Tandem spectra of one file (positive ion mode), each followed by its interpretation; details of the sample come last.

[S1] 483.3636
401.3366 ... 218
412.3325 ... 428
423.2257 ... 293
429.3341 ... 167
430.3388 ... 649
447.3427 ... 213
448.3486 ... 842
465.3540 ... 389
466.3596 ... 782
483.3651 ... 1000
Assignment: Neutral losses: H2O to 465.3540, 2 H2O to 447.3427. No confident formula. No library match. It comes off at 49 s.

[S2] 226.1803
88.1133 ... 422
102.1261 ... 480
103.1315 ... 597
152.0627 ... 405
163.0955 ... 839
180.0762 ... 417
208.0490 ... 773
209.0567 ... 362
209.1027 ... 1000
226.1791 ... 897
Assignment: Tentative composition C13H24NO2+. Much of the strong signal is not assigned to this ion. It comes off at 22 s.

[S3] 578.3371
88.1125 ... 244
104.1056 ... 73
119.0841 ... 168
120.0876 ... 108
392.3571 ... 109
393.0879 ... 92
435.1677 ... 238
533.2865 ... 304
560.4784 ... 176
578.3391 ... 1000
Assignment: Fragments with one fitting formula: 104.1056 C5H14NO+, 88.1125 C5H14N+. No confident formula. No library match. It comes off at 121 s.

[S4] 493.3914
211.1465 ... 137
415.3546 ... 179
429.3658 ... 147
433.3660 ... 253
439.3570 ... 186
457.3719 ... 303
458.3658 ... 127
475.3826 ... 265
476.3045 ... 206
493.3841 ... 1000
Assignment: Neutral losses: 3 H2O to 439.3570, C2H4O2 to 433.3660. No confident formula. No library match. It comes off at 97 s.

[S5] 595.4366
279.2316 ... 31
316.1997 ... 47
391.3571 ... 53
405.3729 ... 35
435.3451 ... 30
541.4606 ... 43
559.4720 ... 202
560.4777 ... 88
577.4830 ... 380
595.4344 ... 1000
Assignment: Tentative composition C36H60NaO5+. Another ion of the same compound would help confirm this. It comes off at 154 s.

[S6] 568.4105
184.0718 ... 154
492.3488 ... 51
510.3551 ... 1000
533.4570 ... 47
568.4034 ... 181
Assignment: Candidate ion formulas, none certain: C34H54N3O4+ (score 0.08, explains 65%). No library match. It comes off at 121 s.

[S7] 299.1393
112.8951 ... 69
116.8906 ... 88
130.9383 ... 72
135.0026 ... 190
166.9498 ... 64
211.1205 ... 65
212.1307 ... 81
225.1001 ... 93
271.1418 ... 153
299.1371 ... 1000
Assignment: Neutral losses: CO to 271.1418. No confident formula. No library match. It comes off at 23 s.

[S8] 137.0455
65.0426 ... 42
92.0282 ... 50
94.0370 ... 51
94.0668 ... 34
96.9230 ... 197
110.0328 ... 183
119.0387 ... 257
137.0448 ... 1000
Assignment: Composition C5H5N4O+; not identified further. A better scan would help confirm this. It comes off at 22 s.

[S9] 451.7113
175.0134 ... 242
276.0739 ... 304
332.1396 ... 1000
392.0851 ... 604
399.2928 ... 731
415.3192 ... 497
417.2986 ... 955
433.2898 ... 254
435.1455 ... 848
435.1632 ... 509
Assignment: No confident formula. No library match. It comes off at 33 s.

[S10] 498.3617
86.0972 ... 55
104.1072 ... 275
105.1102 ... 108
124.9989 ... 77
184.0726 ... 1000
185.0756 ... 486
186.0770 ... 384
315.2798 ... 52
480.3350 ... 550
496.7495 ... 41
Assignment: Fragments with one fitting formula: 104.1072 C5H14NO+, 86.0972 C5H12N+. No confident formula. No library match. It comes off at 99 s.

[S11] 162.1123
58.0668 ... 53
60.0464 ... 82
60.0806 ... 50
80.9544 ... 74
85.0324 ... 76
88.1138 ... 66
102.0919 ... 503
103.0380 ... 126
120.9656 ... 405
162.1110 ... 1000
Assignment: Composition C7H16NO3+; not identified further. It comes off at 23 s.

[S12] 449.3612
135.1120 ... 15
307.2606 ... 14
319.2587 ... 20 C19H36NaO2+
387.3141 ... 14
389.3383 ... 37 C24H46NaO2+ loss of C2H4O2
403.3579 ... 43
413.3423 ... 104
428.7633 ... 14
431.3517 ... 153 C26H48NaO3+ loss of H2O
449.3593 ... 1000 precursor
Assignment: Tentative composition C26H50NaO4+. Another ion of the same compound would help confirm this. It comes off at 138 s.

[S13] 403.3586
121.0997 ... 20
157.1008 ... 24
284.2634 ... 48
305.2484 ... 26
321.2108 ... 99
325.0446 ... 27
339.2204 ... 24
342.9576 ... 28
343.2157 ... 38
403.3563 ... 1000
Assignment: Tentative composition C27H47O2+. It comes off at 143 s.

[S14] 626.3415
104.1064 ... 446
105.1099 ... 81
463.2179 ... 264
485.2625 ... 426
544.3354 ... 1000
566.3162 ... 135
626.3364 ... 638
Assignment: Neutral losses: C2H4O2 to 566.3162. Fragments with one fitting formula: 104.1064 C5H14NO+. No confident formula. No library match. It comes off at 110 s.

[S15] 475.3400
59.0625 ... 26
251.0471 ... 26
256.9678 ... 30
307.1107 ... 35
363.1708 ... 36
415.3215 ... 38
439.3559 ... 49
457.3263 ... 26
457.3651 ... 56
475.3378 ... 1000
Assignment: Tentative composition C27H48NaO5+. Another ion of the same compound would help confirm this. It comes off at 67 s.

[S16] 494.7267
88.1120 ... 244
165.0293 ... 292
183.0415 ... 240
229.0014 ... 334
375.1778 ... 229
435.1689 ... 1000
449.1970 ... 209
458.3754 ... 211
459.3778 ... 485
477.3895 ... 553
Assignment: Fragments with one fitting formula: 88.1120 C5H14N+. No confident formula. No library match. It comes off at 105 s.

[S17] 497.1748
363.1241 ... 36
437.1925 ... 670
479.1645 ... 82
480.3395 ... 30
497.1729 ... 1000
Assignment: Neutral losses: H2O to 479.1645. Candidate ion formulas, none certain: C26H29N2O6S+ (score 0.36, explains 63%). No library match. It comes off at 34 s.

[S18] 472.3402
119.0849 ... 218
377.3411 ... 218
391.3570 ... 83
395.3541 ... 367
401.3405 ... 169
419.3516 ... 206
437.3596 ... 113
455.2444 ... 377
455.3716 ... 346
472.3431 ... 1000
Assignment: Fragments with one fitting formula: 119.0849 C9H11+. No confident formula. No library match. It comes off at 77 s.

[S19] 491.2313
117.0097 ... 58
147.0195 ... 62 C5H8O3P+
165.0303 ... 143 C5H10O4P+
183.0404 ... 278
211.1308 ... 83 C12H19O3+
229.0020 ... 629 C5H11O6P2+
239.1611 ... 61
379.1080 ... 128 C15H25O7P2+
435.1688 ... 1000 C19H33O7P2+ loss of C4H8
491.2337 ... 343 precursor
Assignment: Tentative composition C23H41O7P2+. It comes off at 112 s.

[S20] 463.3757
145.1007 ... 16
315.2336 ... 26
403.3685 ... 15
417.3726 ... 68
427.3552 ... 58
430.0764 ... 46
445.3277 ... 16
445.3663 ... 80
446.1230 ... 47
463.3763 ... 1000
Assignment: Neutral losses: 2 H2O to 427.3552. Candidate ion formulas, none certain: C29H51O4+ (score 0.81, explains 52%). If C29H51O4+: peaks explained: 445.3663 C29H49O3+, 427.3552 C29H47O2+, 417.3726 C28H49O2+, 145.1007 C11H13+. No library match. It comes off at 138 s.

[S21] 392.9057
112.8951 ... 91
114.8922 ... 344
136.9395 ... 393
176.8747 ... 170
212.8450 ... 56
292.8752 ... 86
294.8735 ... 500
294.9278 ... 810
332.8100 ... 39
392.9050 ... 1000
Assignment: Likely inorganic or metal-containing ion. It comes off at 28 s.

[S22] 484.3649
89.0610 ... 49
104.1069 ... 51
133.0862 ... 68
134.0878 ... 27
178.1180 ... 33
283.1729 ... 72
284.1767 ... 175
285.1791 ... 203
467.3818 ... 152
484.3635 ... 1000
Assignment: Fragments with one fitting formula: 133.0862 C6H13O3+, 104.1069 C5H14NO+. No confident formula. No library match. It comes off at 120 s.

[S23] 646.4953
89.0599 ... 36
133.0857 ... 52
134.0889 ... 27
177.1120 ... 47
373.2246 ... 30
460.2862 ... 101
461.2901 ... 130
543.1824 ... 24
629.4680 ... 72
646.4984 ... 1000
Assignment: Neutral losses: NH3 to 629.4680. Fragments with one fitting formula: 89.0599 C4H9O2+. No confident formula. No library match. It comes off at 98 s.

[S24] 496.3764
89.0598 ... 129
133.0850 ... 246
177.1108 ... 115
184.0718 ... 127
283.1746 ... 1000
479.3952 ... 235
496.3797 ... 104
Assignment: Tentative composition C25H55NO6P+. It comes off at 145 s.

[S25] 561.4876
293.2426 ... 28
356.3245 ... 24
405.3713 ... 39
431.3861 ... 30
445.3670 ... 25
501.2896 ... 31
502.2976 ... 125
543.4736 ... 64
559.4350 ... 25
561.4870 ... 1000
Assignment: Tentative composition C36H65O4+. A better scan would help confirm this. It comes off at 177 s.

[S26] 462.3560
163.1454 ... 230
205.1594 ... 235 C14H21O+
221.1525 ... 167 C14H21O2+
223.1670 ... 582 C14H23O2+
409.3032 ... 410
417.2199 ... 337
427.3178 ... 226 C28H43O3+ loss of H2O + NH3
445.1152 ... 168
445.3293 ... 774 C28H45O4+ loss of NH3
462.3559 ... 1000 precursor
Assignment: Tentative composition C28H48NO4+. A better scan would help confirm this. It comes off at 74 s.

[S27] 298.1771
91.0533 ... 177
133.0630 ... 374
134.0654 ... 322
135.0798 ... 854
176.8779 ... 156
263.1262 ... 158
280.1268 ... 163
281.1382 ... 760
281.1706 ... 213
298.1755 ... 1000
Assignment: Candidate ion formulas, none certain: C14H24N3O4+ (score 0.12, explains 52%). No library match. It comes off at 30 s.

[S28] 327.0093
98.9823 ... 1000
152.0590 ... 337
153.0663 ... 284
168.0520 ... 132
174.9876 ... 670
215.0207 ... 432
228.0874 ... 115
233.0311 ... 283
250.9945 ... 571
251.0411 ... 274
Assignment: Tentative composition C9H19Cl3O4P+. The call may need more than this one scan. It comes off at 12 s.

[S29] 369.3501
95.0834 ... 40
135.1152 ... 66
147.1173 ... 103 C11H15+
161.1329 ... 56 C12H17+
175.1478 ... 66 C13H19+
189.1646 ... 45 C14H21+
203.1779 ... 40 C15H23+
243.2086 ... 59 C18H27+
259.2400 ... 49 C19H31+
369.3489 ... 1000 precursor
Assignment: [M+H-H2O]+ of C27H46O; a weak lead is Cholesterol, CC(C)CCCC(C)C1CCC2C3CC=C4CC(O)CCC4(C)C3CCC12C or something close to it. Class: Steroids and steroid derivatives. It comes off at 179 s.
Candidates for C27H46O [M+H-H2O]+, with the chance of each: Cholesterol, CC(C)CCCC(C)C1CCC2C3CC=C4CC(O)CCC4(C)C3CCC12C, p=29% | something else, p=71%

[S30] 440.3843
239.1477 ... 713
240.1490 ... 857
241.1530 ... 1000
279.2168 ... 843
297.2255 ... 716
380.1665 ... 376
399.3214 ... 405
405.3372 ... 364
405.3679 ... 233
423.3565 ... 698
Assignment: Neutral losses: NH3 to 423.3565. Candidate ion formulas, none certain: C25H50N3O3+ (score 0.73, explains 50%). Top candidate: [M+H]+ of C25H49N3O3. If C25H50N3O3+: assigned ions: 423.3565 C25H47N2O3+, 241.1530 C12H21N2O3+. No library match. It comes off at 133 s.

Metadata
Species: Homo sapiens
Preparation in this study: Serum lipid extraction.
Method: LC-QTOF positive mode
Material: serum
Clinical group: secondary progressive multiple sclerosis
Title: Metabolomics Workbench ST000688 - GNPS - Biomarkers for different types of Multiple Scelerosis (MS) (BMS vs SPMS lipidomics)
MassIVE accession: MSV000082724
